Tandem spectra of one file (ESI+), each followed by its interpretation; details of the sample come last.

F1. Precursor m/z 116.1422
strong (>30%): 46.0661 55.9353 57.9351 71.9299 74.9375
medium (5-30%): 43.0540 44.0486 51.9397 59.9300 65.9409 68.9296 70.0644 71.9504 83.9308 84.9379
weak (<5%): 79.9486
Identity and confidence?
Low-mass fragments fit 44.0486 C2H6N+, 43.0540 C3H7+. Formula: undetermined. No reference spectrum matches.

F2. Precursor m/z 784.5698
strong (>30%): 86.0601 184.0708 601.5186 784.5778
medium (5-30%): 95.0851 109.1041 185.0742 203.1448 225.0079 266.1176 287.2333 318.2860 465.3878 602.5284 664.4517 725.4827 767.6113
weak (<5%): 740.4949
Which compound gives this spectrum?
Low-mass fragments fit 95.0851 C7H11+, 86.0601 C4H8NO+. Formula: undetermined. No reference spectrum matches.

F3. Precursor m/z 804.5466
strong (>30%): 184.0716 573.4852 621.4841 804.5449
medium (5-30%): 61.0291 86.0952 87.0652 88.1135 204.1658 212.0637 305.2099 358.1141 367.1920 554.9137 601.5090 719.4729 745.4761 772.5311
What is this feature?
Low-mass fragments fit 86.0952 C5H12N+, 61.0291 C2H5O2+. Formula: undetermined. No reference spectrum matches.

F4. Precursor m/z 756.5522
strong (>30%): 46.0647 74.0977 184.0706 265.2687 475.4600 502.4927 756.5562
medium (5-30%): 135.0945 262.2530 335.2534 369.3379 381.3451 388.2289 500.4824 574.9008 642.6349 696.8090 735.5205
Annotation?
Best ion formula, uncertain: C42H79NO8P+.

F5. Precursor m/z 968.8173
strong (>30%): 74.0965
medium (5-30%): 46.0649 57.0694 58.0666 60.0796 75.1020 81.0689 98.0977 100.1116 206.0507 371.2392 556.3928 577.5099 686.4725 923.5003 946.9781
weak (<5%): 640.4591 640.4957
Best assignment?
Low-mass fragments fit 100.1116 C6H14N+, 74.0965 C4H12N+, 60.0796 C3H10N+, 57.0694 C4H9+, 46.0649 C2H8N+. Formula: undetermined. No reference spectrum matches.

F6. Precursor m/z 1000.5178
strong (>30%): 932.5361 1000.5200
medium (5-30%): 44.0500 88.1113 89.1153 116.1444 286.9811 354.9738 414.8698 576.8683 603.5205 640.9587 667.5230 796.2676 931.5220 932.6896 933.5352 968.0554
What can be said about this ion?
Low-mass fragments fit 116.1444 C7H18N+, 88.1113 C5H14N+, 44.0500 C2H6N+. Formula: undetermined. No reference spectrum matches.

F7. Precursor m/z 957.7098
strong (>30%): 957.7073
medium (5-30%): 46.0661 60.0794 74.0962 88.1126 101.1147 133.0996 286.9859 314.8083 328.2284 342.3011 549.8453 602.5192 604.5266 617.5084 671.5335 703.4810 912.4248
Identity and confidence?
Low-mass fragments fit 88.1126 C5H14N+, 74.0962 C4H12N+, 46.0661 C2H8N+. Formula: undetermined. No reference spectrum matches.

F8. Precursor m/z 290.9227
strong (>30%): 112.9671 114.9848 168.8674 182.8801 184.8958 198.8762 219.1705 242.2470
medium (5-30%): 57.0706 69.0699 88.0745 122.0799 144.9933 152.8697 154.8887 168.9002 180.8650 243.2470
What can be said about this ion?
Low-mass fragments fit 88.0745 C4H10NO+, 69.0699 C5H9+, 57.0706 C4H9+. Formula: undetermined. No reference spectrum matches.

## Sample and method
Organism or sample type: Homo sapiens
MS platform: 6545 Q-TOF LC/MS
Data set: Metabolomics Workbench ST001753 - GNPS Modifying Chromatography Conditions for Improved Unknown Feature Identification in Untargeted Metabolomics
Keywords: GNPS
